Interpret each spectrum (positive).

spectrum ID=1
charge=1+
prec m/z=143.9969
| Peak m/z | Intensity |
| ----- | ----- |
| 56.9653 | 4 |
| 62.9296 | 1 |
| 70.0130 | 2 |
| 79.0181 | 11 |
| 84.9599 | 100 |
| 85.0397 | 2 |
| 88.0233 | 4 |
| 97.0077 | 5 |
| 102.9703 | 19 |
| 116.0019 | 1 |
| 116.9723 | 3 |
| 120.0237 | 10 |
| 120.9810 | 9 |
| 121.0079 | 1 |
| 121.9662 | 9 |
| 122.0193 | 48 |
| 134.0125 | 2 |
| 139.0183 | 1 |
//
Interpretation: Reads as inorganic or metal-containing ion. A better scan would help confirm this. (p = 0.78). Elutes at 2.1 min.

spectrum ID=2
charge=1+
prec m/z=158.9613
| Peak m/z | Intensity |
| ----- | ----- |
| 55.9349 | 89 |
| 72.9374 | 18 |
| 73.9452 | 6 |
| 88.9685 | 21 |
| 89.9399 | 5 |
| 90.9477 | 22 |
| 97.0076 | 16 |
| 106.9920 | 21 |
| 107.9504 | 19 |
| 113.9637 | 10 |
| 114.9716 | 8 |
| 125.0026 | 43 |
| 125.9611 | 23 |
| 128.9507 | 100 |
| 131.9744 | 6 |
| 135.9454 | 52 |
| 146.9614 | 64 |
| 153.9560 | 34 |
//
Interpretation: Reads as inorganic or metal-containing ion. (p = 0.80). Elutes at 2.3 min.

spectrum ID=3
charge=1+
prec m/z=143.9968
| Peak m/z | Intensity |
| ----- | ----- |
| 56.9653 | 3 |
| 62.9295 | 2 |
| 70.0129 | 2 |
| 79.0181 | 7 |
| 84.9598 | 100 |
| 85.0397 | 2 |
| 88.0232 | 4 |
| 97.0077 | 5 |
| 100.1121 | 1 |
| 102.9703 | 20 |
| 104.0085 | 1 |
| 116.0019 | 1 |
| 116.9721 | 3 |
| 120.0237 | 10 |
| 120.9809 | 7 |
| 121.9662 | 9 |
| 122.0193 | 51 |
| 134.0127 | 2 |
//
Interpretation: Reads as inorganic or metal-containing ion. A better scan would help confirm this. (p = 0.78). Elutes at 2.3 min.

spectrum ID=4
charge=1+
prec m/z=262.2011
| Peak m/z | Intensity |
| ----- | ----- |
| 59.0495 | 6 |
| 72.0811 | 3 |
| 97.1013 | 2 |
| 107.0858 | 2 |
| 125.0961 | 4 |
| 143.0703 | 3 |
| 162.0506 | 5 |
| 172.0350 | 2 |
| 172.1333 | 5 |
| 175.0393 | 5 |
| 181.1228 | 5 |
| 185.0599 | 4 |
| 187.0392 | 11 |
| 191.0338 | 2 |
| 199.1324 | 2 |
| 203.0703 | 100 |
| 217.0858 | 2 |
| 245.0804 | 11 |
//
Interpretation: The ion is C13H28NO4+. A better scan would help confirm this. Some main peaks are unassigned, so the spectrum may be mixed. Elutes at 2.4 min.

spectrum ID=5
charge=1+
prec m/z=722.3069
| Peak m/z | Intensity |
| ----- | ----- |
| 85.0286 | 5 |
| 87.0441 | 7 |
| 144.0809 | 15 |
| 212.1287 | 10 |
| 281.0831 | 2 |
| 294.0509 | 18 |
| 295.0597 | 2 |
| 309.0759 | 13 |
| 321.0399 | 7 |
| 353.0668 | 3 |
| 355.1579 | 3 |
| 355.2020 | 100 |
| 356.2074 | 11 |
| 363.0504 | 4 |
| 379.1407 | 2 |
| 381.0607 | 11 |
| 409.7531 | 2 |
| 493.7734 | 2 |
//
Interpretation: Low-mass fragments fit 144.0809 C10H10N+, 87.0441 C4H7O2+, 85.0286 C4H5O2+. No formula scored well. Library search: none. Elutes at 2.4 min.

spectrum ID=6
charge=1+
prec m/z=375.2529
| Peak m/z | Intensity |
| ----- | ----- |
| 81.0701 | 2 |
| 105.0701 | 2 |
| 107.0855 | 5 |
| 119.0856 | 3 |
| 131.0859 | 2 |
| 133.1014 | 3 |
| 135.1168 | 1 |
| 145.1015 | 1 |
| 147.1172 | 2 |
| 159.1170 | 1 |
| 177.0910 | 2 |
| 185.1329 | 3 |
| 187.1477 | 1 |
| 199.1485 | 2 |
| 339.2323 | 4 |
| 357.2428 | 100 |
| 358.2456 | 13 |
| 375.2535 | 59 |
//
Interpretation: [M+H]+ of C23H34O4, probably Digitoxigenin, CC12CCC(O)CC1CCC1C2CCC2(C)C(C3=CC(=O)OC3)CCC12O. Likely class: Steroids and steroid derivatives. (p = 0.78). Elutes at 2.6 min.
Peak formulas, by exact mass: 107.0855 C8H11+; 357.2428 C23H33O3+ (H2O lost); 375.2535 C23H35O4+ (precursor)
Structure candidates for C23H34O4 [M+H]+, most likely first: Digitoxigenin, CC12CCC(O)CC1CCC1C2CCC2(C)C(C3=CC(=O)OC3)CCC12O 78%; CC12CCC(O)CC1CCC1C2CCC2(C)C1CCC2(O)C1=CC(=O)OC1 6%; none of these 16%

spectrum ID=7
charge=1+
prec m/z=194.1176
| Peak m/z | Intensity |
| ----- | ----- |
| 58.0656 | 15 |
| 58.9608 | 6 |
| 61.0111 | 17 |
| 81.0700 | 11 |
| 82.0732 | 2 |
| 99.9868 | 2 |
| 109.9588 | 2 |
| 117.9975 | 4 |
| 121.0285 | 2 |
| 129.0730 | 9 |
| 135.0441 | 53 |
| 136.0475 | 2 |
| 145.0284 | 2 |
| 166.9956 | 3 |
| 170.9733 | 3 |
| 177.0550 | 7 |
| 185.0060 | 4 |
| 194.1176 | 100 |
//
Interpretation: C11H16NO2+; most likely C11H15NO2 as [M+H]+. No structure assigned. (p = 0.81). Elutes at 2.6 min.
Peak formulas, by exact mass: 58.0656 C3H8N+ (C8H8O2 lost); 81.0700 C6H9+ (C5H7NO2 lost); 135.0441 C8H7O2+ (C3H9N lost); 194.1176 C11H16NO2+ (precursor)

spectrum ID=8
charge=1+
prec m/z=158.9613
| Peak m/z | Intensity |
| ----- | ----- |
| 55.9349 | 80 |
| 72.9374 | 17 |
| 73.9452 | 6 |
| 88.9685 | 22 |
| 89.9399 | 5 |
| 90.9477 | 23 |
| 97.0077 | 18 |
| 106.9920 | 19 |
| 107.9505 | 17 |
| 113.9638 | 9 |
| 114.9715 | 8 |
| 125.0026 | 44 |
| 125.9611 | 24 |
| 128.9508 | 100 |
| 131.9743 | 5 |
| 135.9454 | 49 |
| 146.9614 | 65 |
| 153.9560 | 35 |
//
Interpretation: Reads as inorganic or metal-containing ion. (p = 0.80). Elutes at 2.6 min.

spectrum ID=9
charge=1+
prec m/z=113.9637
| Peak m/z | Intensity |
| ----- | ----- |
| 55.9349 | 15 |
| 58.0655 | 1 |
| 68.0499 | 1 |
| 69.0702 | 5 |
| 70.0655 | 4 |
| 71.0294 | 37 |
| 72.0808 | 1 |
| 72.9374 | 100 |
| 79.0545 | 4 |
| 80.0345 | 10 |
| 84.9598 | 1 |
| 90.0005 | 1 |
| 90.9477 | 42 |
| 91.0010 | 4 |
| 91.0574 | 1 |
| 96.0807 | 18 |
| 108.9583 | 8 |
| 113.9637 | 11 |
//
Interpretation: Reads as iron adduct ion (FeC2H4NO+). (p = 0.97). Elutes at 2.6 min.

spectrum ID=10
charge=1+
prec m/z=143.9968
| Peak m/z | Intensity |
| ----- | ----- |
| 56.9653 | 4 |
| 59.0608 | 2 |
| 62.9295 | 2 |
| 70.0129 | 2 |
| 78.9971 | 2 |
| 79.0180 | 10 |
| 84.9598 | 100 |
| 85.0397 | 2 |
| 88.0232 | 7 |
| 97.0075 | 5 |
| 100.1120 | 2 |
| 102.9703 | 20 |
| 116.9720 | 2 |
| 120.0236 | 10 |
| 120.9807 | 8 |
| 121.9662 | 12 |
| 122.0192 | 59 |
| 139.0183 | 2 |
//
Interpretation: Reads as inorganic or metal-containing ion. A better scan would help confirm this. (p = 0.78). Elutes at 2.8 min.

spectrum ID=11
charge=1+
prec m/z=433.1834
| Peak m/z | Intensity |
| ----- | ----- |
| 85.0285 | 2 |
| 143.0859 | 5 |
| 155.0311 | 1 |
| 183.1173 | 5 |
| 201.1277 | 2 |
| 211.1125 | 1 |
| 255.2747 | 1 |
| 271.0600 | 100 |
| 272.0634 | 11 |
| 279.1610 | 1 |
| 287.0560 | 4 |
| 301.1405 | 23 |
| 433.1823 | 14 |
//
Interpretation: The ion is C21H30NaO8+. A better scan would help confirm this. Elutes at 2.8 min.

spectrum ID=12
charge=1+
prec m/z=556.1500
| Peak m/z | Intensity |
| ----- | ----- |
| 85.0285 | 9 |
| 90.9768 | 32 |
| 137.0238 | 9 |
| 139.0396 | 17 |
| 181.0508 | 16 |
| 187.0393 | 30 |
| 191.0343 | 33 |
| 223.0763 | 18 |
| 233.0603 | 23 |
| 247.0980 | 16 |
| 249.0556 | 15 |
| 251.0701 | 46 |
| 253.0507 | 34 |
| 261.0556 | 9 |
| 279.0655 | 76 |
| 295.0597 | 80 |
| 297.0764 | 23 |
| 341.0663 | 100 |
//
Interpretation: Low-mass fragments fit 139.0396 C7H7O3+, 85.0285 C4H5O2+. No formula scored well. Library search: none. Elutes at 2.9 min.

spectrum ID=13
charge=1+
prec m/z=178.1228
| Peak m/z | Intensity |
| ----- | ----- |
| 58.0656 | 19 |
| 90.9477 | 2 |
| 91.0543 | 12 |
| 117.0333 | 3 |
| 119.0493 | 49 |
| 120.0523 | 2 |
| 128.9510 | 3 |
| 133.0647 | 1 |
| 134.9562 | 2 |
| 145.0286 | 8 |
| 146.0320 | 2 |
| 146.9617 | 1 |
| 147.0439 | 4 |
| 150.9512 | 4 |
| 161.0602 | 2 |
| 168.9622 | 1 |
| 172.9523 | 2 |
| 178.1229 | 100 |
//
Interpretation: [M]+ of C11H16NO, probably trimethyl(phenacyl)azanium, C[N+](C)(C)CC(=O)c1ccccc1. A better scan would help confirm this. (p = 0.72). Elutes at 2.9 min.
Peak formulas, by exact mass: 58.0656 C3H8N+ dimethyliminium; 91.0543 C7H7+ (C4H9NO lost); 119.0493 C8H7O+ (C3H9N lost); 178.1229 C11H16NO+ (precursor)
Structure candidates for C11H16NO [M]+, most likely first: trimethyl(phenacyl)azanium, C[N+](C)(C)CC(=O)c1ccccc1 72%; none of these 28%

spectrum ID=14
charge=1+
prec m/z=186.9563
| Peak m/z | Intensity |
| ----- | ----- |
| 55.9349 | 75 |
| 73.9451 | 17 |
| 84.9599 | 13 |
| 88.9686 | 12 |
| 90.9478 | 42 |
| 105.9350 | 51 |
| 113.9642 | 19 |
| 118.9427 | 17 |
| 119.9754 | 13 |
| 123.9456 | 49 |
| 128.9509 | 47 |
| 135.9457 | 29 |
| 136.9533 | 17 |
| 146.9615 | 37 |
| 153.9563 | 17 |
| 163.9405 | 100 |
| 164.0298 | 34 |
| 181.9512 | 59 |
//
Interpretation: Reads as inorganic or metal-containing ion. (p = 0.80). Elutes at 3.0 min.

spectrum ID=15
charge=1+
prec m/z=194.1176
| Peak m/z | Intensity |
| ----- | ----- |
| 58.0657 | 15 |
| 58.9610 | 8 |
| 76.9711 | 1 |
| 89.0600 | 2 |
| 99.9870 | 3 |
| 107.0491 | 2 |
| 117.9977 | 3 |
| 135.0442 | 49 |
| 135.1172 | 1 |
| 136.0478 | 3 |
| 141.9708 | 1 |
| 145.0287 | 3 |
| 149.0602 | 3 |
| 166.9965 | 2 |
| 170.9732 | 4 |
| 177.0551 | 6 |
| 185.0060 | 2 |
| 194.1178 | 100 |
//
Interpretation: The ion is C11H16NO2+. A better scan would help confirm this. (p = 0.98). Elutes at 3.0 min.
Peak formulas, by exact mass: 58.0657 C3H8N+ (C8H8O2 lost); 107.0491 C7H7O+ (C4H9NO lost); 135.0442 C8H7O2+ (C3H9N lost); 149.0602 C9H9O2+ (C2H7N lost); 194.1178 C11H16NO2+ (precursor)
Structure candidates for C11H16NO2 [M]+, most likely first: (4-carboxyphenyl)methyl-trimethylazanium, C[N+](C)(C)Cc1ccc(C(=O)O)cc1 30%; (3-carboxyphenyl)methyl-trimethylazanium, C[N+](C)(C)Cc1cccc(C(=O)O)c1 3%; none of these 67%

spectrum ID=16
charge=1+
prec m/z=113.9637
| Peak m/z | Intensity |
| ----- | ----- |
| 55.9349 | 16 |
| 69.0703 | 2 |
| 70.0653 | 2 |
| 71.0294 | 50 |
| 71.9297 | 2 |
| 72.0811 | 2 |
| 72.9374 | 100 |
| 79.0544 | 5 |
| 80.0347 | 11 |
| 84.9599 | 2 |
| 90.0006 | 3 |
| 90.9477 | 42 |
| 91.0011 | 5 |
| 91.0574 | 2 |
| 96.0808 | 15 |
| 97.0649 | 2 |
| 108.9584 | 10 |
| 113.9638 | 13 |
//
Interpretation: Reads as iron adduct ion (FeC2H4NO+). (p = 0.97). Elutes at 3.1 min.

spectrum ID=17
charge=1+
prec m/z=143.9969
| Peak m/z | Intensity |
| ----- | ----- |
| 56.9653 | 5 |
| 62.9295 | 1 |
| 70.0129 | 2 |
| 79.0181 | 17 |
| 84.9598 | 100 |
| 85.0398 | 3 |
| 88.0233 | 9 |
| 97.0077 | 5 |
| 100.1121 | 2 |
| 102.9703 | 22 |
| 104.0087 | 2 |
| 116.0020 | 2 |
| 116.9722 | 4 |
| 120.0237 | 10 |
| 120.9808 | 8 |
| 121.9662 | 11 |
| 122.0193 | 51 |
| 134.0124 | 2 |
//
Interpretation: Reads as inorganic or metal-containing ion. A better scan would help confirm this. (p = 0.78). Elutes at 3.2 min.

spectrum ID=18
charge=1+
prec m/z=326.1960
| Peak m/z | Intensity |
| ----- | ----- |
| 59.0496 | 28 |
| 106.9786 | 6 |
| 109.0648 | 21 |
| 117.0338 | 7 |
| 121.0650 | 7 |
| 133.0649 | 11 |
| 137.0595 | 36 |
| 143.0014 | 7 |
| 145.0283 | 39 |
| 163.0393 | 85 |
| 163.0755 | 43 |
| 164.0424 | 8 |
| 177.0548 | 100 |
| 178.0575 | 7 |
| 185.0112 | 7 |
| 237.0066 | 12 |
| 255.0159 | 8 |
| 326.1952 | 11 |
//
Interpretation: Tentatively CCC=C(C)C(O)C(C)C(=O)NCC(=O)C(C)C(O)C(C)C(=O)O or a related isomer (C17H29NO6, [M+H-H2O]+). A better scan would help confirm this. (p = 0.58). Elutes at 3.2 min.
Peak formulas, by exact mass: 59.0496 C3H7O+; 109.0648 C7H9O+; 117.0338 C8H5O+; 121.0650 C8H9O+; 133.0649 C9H9O+ (C8H19NO4 lost); 137.0595 C8H9O2+ (C9H19NO3 lost); 145.0283 C9H5O2+ (C8H23NO3 lost); 163.0393 C9H7O3+ (C8H21NO2 lost); 163.0755 C10H11O2+ (C7H17NO3 lost); 177.0548 C10H9O3+ (C7H19NO2 lost); 326.1952 C17H28NO5+ (precursor)
Structure candidates, most likely first: CCC=C(C)C(O)C(C)C(=O)NCC(=O)C(C)C(O)C(C)C(=O)O as [M+H-H2O]+ 25%; CCC(O)C(C)=CC(C)C(=O)NCC(=O)C(C)C(O)C(C)C(=O)O as [M+H-H2O]+ 8%; CC=CC(C)=CC(C)C(=O)NCC(=O)C(C)C(O)C(C)C(=O)O as [M+H]+ (in silico) 4%; Alpiniamide C, CCC=C(C)C(O)C(C)C(=O)NCC(=O)C(C)=CC(C)C(=O)O as [M+H]+ 3%; none of these 60%

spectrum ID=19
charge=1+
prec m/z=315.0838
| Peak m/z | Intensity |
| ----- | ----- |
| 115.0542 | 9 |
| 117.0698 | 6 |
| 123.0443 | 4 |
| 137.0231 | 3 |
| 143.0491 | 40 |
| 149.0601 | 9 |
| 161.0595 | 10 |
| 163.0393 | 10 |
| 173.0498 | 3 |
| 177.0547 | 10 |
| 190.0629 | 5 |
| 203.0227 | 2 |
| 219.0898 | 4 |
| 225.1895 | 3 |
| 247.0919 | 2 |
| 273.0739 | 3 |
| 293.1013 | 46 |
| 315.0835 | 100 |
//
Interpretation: The ion is C15H16NaO6+. Likely class: Benzopyrans. Another ion of the same compound would help confirm this. (p = 0.98). Elutes at 3.2 min.
Peak formulas, by exact mass: 115.0542 C9H7+; 117.0698 C9H9+ (C6H7NaO6 lost); 123.0443 C7H7O2+ (C8H9NaO4 lost); 137.0231 C7H5O3+ (C8H11NaO3 lost); 143.0491 C10H7O+ (C5H9NaO5 lost); 149.0601 C9H9O2+ (C6H7NaO4 lost); 161.0595 C10H9O2+ (C5H7NaO4 lost); 163.0393 C9H7O3+ (C6H9NaO3 lost); 177.0547 C10H9O3+ (C5H7NaO3 lost); 190.0629 C11H10O3+•; 273.0739 C13H14NaO5+ (C2H2O lost); 315.0835 C15H16NaO6+ (precursor)

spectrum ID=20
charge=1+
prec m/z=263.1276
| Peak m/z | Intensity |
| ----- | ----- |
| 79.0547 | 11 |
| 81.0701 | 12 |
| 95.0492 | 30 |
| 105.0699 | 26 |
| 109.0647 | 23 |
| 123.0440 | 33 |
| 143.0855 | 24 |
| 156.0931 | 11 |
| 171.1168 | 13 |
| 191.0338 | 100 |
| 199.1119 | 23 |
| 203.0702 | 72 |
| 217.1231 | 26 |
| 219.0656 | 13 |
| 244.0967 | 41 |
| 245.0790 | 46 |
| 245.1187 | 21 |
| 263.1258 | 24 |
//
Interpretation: C15H19O4+; most likely C15H18O4 as [M+H]+. No structure assigned. (p = 0.77). Elutes at 3.3 min.
Peak formulas, by exact mass: 79.0547 C6H7+ (C9H12O4 lost); 81.0701 C6H9+ (C9H10O4 lost); 95.0492 C6H7O+ (C9H12O3 lost); 105.0699 C8H9+ (C7H10O4 lost); 109.0647 C7H9O+ (C8H10O3 lost); 123.0440 C7H7O2+ (C8H12O2 lost); 143.0855 C11H11+ (C4H8O4 lost); 156.0931 C12H12+•; 171.1168 C13H15+ (C2H4O4 lost); 191.0338 C10H7O4+ (C5H12 lost); 199.1119 C14H15O+ (CH2O2 + H2O lost); 203.0702 C12H11O3+ (C3H8O lost); 217.1231 C14H17O2+ (CH2O2 lost); 219.0656 C12H11O4+ (C3H8 lost); 263.1258 C15H19O4+ (precursor)

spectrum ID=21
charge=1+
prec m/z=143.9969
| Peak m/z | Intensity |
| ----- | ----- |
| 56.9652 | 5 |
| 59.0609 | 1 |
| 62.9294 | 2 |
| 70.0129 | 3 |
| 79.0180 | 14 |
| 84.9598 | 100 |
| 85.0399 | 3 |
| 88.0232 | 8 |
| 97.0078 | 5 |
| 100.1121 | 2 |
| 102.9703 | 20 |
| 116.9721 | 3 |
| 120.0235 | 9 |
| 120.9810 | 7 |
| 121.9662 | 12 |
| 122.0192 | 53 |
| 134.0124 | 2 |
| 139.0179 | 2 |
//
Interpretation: Reads as inorganic or metal-containing ion. A better scan would help confirm this. (p = 0.78). Elutes at 3.4 min.

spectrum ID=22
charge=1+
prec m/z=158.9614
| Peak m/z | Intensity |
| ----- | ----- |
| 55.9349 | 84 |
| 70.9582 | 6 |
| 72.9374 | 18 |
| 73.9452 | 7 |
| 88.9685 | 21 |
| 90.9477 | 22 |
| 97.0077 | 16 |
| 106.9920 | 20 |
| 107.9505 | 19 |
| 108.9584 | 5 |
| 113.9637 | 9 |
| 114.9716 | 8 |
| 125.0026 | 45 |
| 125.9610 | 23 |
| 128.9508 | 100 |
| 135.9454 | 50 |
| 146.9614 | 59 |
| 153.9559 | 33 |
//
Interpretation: Reads as inorganic or metal-containing ion. (p = 0.80). Elutes at 3.4 min.

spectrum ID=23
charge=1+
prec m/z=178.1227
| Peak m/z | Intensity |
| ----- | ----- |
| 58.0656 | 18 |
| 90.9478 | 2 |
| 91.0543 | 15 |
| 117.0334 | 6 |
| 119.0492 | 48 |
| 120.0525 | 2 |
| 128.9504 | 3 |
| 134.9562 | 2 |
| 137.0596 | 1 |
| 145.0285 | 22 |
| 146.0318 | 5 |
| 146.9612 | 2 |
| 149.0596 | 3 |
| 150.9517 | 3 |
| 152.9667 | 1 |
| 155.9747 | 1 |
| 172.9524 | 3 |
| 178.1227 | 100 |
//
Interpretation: C11H16NO+; most likely C11H16NO as [M]+. No structure assigned. (p = 0.81). Elutes at 3.4 min.
Peak formulas, by exact mass: 58.0656 C3H8N+ (C8H8O lost); 91.0543 C7H7+ (C4H9NO lost); 119.0492 C8H7O+ (C3H9N lost); 178.1227 C11H16NO+ (precursor)
Structure candidates for C11H16NO [M]+, most likely first: (3-formylphenyl)methyl-trimethylazanium, C[N+](C)(C)Cc1cccc(C=O)c1 28%; trimethyl(phenacyl)azanium, C[N+](C)(C)CC(=O)c1ccccc1 17%; (2-formylphenyl)methyl-trimethylazanium, C[N+](C)(C)Cc1ccccc1C=O 10%; (4-formylphenyl)methyl-trimethylazanium, C[N+](C)(C)Cc1ccc(C=O)cc1 4%; none of these 41%

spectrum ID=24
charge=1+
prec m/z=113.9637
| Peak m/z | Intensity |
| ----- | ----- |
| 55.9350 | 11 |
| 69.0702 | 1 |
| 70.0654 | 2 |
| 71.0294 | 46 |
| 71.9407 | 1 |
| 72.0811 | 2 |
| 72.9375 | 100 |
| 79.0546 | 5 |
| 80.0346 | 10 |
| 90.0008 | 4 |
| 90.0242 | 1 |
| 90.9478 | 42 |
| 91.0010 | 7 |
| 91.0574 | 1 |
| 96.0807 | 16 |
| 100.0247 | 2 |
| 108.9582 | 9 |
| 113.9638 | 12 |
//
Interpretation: Reads as iron adduct ion (FeC2H4NO+). (p = 0.97). Elutes at 3.5 min.

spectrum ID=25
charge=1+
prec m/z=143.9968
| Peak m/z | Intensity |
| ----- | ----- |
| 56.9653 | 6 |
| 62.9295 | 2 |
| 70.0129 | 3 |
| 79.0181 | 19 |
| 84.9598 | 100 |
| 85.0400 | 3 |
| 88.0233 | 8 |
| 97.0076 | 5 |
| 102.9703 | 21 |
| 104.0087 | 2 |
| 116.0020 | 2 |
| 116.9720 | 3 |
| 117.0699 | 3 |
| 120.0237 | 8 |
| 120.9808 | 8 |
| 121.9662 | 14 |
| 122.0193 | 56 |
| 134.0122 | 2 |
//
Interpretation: Reads as inorganic or metal-containing ion. A better scan would help confirm this. (p = 0.78). Elutes at 3.5 min.

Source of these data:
Instrument: Q-Exactive plus
Study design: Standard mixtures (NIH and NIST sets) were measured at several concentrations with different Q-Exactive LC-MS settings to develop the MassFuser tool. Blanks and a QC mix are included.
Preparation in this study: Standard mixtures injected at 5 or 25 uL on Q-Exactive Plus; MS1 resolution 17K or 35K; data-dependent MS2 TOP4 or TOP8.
Material: NIH standard mixture
Dose: concentration level 1
Run type: standard
Method: MS1 resolution 35K, TOP4
Title: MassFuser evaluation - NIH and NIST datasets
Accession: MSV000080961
